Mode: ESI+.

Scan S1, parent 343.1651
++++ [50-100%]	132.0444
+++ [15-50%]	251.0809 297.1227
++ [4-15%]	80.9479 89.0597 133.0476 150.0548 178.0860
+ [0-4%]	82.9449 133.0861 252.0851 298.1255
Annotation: Mass differences fit C2H6O to 297.1227. [M+H]+ of C19H22N2O4; a weak lead is CCOC(=O)Nc1ccccc1Cc1ccccc1NC(=O)OCC or something close to it. Class: Benzene and substituted derivatives. (p = 0.52). It comes off at 4.7 min.
Structure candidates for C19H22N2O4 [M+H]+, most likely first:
  CCOC(=O)Nc1ccccc1Cc1ccccc1NC(=O)OCC: 0.32
  CCOC(=O)Nc1ccc(Cc2ccc(NC(=O)OCC)cc2)cc1: 0.26
  CCOC(=O)Nc1ccc(Cc2ccccc2NC(=O)OCC)cc1: 0.06
  other: 0.36

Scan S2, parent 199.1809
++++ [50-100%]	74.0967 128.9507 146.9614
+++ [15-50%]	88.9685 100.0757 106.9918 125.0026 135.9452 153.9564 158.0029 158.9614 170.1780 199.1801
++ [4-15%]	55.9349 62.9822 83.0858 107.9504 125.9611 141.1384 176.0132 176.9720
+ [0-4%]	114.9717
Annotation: Tentative composition C11H23N2O+. This scan alone may not settle the call. Some main peaks are unassigned, so the spectrum may be mixed. It comes off at 4.6 min.

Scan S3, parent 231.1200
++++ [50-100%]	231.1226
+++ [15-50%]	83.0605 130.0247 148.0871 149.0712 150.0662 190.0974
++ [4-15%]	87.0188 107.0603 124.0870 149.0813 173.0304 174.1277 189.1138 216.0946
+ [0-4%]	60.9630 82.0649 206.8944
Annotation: Fragments with one fitting formula: 107.0603 C6H7N2+, 83.0605 C4H7N2+, 82.0649 C5H8N+. Formula: undetermined. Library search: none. It comes off at 5.0 min.

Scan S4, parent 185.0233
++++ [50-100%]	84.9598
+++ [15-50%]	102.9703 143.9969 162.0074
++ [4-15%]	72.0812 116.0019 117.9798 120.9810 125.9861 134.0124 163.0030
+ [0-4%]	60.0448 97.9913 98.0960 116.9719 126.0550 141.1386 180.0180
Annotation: Probably not a sample metabolite as such: calcium adduct ion, CaC5H9N2O3+. (p = 0.93). It comes off at 4.5 min.

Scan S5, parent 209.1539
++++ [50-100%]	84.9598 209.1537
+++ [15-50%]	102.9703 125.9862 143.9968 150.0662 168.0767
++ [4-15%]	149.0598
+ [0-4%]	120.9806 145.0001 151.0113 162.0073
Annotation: Tentative composition C13H21O2+. This spectrum alone may not be enough to confirm it. Some main peaks are unassigned, so the spectrum may be mixed. It comes off at 4.4 min.

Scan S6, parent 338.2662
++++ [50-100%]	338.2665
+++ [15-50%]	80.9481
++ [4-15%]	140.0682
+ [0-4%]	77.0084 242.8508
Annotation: Tentative composition C20H36NO3+. This scan alone may not settle the call. It comes off at 4.7 min.

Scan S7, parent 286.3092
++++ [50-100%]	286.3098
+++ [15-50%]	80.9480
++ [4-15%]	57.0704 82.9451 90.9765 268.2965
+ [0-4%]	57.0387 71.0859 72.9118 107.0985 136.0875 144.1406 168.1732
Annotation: Fragments with one fitting formula: 71.0859 C5H11+, 57.0704 C4H9+. Formula: undetermined. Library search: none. It comes off at 5.2 min.

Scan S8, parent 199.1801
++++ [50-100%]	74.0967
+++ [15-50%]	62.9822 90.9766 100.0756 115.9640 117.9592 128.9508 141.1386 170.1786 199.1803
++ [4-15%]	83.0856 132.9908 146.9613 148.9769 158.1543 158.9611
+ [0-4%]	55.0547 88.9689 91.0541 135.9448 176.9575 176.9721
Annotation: Tentative composition C11H23N2O+. Class: Organic carbonic acids and derivatives. (p = 0.63). It comes off at 5.3 min.
Structure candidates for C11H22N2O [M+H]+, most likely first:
  3-cyclohexyl-1,1-diethylurea, CCN(CC)C(=O)NC1CCCCC1: 0.30
  other: 0.70

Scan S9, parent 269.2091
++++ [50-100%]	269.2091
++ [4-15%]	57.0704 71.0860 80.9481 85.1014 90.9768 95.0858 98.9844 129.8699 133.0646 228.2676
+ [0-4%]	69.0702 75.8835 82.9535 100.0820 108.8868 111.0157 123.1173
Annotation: Tentative composition C16H29O3+. This spectrum alone may not be enough to confirm it. It comes off at 5.2 min.

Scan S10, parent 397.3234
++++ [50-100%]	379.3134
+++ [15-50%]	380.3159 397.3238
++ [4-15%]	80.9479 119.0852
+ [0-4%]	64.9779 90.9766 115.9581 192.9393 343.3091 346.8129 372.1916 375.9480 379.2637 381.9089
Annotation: Mass differences fit H2O to 379.3134. Formula candidates: C26H41N2O+, score 0.39; C24H46O2P+, score 0.11. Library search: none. It comes off at 4.9 min.

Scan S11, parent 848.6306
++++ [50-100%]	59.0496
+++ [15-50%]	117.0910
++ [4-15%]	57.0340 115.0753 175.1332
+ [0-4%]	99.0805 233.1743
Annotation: Likely CC(O)COC(C)COC(C)COC(C)COC(C)COC(C)COC(C)COC(C)COC(C)COC(C)COC(C)COC(C)COC(C)COC(C)CO (C42H86O15, [M+NH4]+). Class: Organooxygen compounds. (p = 0.80). It comes off at 5.2 min.
Structure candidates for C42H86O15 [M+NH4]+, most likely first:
  CC(O)COC(C)COC(C)COC(C)COC(C)COC(C)COC(C)COC(C)COC(C)COC(C)COC(C)COC(C)COC(C)COC(C)CO: 0.80
  other: 0.20

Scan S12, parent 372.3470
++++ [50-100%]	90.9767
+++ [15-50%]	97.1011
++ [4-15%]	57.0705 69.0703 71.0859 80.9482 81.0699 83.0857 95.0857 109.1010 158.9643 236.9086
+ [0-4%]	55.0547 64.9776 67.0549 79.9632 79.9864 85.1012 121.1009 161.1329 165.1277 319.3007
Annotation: The ion is C22H46NO3+. Some main peaks are unassigned, so the spectrum may be mixed. It comes off at 5.3 min.

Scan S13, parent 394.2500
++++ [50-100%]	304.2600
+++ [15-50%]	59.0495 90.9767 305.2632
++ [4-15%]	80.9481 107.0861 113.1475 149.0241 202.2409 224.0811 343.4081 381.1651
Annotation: Fragments with one fitting formula: 107.0861 C8H11+, 59.0495 C3H7O+. Formula: undetermined. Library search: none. It comes off at 5.2 min.

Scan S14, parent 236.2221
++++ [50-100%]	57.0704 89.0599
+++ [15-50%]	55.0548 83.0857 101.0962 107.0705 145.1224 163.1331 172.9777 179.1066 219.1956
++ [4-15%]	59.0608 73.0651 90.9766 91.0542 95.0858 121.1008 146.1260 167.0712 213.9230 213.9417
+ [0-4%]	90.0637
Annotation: Mass differences fit NH3 to 219.1956. Likely 1-[2-(2-butoxyethoxy)ethoxy]butane, CCCCOCCOCCOCCCC (C12H26O3, [M+NH4]+). (p = 0.75). It comes off at 5.0 min.
Structure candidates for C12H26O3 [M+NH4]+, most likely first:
  1-[2-(2-butoxyethoxy)ethoxy]butane, CCCCOCCOCCOCCCC: 0.75
  other: 0.25

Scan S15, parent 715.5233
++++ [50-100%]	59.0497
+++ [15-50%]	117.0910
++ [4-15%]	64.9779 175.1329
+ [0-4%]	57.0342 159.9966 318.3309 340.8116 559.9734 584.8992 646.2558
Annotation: Likely PPG (12), CC(O)COC(C)COC(C)COC(C)COC(C)COC(C)COC(C)COC(C)COC(C)COC(C)COC(C)COC(C)CO (C36H74O13, [M+H]+). Class: Organooxygen compounds. This scan alone may not settle the call. (p = 0.82). It comes off at 5.0 min.
Structure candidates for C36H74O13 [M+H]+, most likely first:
  PPG (12), CC(O)COC(C)COC(C)COC(C)COC(C)COC(C)COC(C)COC(C)COC(C)COC(C)COC(C)COC(C)CO: 0.82
  other: 0.18

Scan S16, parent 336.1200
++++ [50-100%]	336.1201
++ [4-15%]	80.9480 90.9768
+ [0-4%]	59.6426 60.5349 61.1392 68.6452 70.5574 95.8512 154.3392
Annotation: The ion is C18H19NNaO4+. Another ion of the same compound would help confirm this. It comes off at 4.7 min.

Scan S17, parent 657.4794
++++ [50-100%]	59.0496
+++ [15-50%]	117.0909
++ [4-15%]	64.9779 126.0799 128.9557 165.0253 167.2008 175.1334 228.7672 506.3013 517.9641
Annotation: Likely PPG (11), CC(O)COC(C)COC(C)COC(C)COC(C)COC(C)COC(C)COC(C)COC(C)COC(C)COC(C)CO (C33H68O12, [M+H]+). Class: Organooxygen compounds. This scan alone may not settle the call. (p = 0.86). It comes off at 4.9 min.
Structure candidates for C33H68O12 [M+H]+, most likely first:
  PPG (11), CC(O)COC(C)COC(C)COC(C)COC(C)COC(C)COC(C)COC(C)COC(C)COC(C)COC(C)CO: 0.86
  other: 0.14

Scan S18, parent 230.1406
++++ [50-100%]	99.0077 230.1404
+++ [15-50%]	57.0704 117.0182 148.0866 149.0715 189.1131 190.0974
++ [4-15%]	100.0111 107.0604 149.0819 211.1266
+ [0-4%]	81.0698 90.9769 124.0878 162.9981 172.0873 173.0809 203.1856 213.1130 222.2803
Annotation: Tentative composition C12H16N5+. This scan alone may not settle the call. It comes off at 5.1 min.

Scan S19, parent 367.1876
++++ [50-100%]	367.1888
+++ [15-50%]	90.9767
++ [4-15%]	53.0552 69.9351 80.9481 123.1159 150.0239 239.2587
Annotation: Tentative composition C21H28NaO4+. It comes off at 5.0 min.

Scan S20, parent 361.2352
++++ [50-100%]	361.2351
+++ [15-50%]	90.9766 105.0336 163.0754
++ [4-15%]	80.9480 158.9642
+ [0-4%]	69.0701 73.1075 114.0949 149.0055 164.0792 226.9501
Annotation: Tentative composition C20H34NaO4+. This scan alone may not settle the call. (p = 0.72). It comes off at 5.3 min.

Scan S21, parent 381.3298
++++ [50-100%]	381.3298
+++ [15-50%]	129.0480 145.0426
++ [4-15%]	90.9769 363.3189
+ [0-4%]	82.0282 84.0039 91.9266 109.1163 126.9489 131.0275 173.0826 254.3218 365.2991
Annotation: Mass differences fit H2O to 363.3189. Fragments with one fitting formula: 82.0282 C4H4NO+. Formula: undetermined. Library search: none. It comes off at 5.2 min.

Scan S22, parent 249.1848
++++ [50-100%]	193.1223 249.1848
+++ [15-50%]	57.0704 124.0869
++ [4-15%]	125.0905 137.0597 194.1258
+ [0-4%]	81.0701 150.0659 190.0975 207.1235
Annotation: Mass differences fit C4H8 to 193.1223. Likely 3',5'-Bis(tert-butyl)-4'-hydroxyacetophenone, CC(=O)c1cc(C(C)(C)C)c(O)c(C(C)(C)C)c1 (C16H24O2, [M+H]+). (p = 0.71). It comes off at 5.2 min.
Structure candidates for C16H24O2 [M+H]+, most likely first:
  3',5'-Bis(tert-butyl)-4'-hydroxyacetophenone, CC(=O)c1cc(C(C)(C)C)c(O)c(C(C)(C)C)c1: 0.71
  methyl 3,5-ditert-butylbenzoate, COC(=O)c1cc(C(C)(C)C)cc(C(C)(C)C)c1: 0.06
  3,5-ditert-butyl-2-methoxybenzaldehyde, COc1c(C=O)cc(C(C)(C)C)cc1C(C)(C)C: 0.04
  other: 0.19

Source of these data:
MS platform: Q Exactive
This injection: run type: blank
Data set: ONR MouseStudy
MassIVE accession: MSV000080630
